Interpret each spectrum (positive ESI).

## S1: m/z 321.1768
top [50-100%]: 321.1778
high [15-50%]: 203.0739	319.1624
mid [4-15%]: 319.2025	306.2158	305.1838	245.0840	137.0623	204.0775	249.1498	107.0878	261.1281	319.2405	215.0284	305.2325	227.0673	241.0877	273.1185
No confident match or formula. RT = 257 s

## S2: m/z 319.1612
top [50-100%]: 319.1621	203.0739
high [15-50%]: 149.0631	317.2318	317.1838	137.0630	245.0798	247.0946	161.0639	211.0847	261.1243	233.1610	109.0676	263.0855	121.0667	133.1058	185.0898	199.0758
Mass differences fit C3H2O3 to 233.1610. RT = 259 s

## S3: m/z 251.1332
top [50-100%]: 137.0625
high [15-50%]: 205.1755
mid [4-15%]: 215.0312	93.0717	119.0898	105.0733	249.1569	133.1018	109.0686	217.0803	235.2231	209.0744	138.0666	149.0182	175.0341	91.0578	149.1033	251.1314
Mass differences fit C5H8O4 to 119.0898, C6H10O4 to 105.0733. Low-mass fragments fit 93.0717 C7H9+. RT = 257 s

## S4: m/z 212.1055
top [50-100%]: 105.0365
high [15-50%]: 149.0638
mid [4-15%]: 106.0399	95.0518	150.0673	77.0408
Formula candidates: C6H18N3O3S+ (score 0.37, explains 80%). RT = 222 s

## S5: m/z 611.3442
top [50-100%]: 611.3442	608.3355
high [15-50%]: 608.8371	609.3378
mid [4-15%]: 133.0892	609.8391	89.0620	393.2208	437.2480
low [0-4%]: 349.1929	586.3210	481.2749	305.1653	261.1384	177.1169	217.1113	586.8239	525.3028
Tentative composition C33H47N4O7+. This scan alone may not settle the call. Much of the strong signal is not assigned to this ion. RT = 225 s

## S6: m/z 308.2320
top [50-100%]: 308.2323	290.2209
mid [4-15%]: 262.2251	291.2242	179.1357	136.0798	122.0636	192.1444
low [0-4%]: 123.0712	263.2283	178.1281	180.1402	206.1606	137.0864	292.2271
Mass differences fit H2O to 290.2209, CH2O2 to 262.2251. Formula candidates: C17H30N3O2+ (score 0.53, explains 38%). Top candidate: [M+H]+ of C17H29N3O2. If C17H30N3O2+: peaks explained: 290.2209 C17H28N3O+, 262.2251 C16H28N3+. RT = 252 s

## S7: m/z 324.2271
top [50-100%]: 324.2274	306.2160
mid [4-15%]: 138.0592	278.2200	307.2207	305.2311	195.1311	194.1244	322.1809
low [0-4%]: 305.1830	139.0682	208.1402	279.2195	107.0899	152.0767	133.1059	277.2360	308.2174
Mass differences fit H2O to 306.2160, CH2O2 to 278.2200. RT = 256 s

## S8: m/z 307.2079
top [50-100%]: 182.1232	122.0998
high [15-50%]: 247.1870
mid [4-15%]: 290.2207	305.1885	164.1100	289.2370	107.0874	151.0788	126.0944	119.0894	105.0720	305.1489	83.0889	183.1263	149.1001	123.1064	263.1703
Mass differences fit C2H4O2 to 247.1870. Low-mass fragments fit 107.0874 C8H11+. RT = 260 s

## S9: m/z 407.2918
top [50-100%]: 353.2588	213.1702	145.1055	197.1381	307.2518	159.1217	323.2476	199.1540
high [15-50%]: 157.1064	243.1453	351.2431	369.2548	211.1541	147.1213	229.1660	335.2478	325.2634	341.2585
Mass differences fit 3 H2O to 353.2588. RT = 265 s

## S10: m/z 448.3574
top [50-100%]: 430.3465 [C26H44N3O2+ (loss of H2O)]
high [15-50%]: 431.3500	128.0744
mid [4-15%]: 432.3525
low [0-4%]: 273.2305	161.1375	322.1787
Tentative composition C26H46N3O3+. This scan alone may not settle the call. (p = 0.65). RT = 249 s

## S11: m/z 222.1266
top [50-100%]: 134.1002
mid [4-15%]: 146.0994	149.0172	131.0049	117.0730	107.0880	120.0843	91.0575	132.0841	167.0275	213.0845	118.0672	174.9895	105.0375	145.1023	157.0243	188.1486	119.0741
Formula candidates: C8H20N3O2S+ (score 0.08, explains 56%). RT = 268 s

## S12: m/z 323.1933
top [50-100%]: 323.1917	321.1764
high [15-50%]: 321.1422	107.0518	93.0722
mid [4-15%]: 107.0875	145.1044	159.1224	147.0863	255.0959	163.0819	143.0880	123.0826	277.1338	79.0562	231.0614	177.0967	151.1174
Low-mass fragments fit 107.0875 C8H11+, 79.0562 C6H7+. RT = 261 s

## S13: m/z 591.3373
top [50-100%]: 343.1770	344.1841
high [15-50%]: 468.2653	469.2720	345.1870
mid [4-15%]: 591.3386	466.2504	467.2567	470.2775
Tentative composition C28H48N4NaO8+. Class: Carboxylic acids and derivatives. This ion alone may not settle the call. (p = 0.88). RT = 244 s

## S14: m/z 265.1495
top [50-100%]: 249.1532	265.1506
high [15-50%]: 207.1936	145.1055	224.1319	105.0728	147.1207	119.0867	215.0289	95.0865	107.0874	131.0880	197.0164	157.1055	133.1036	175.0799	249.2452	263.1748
Low-mass fragments fit 107.0874 C8H11+, 95.0865 C7H11+. RT = 257 s

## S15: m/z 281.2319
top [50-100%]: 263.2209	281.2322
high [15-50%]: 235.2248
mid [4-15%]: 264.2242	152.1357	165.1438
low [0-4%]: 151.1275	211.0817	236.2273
Mass differences fit H2O to 263.2209, CH2O2 to 235.2248. Formula candidates: C15H29N4O+ (score 0.13, explains 37%). RT = 245 s

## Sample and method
Source: Homo sapiens
Instrument: impact
Material: Urine
Method: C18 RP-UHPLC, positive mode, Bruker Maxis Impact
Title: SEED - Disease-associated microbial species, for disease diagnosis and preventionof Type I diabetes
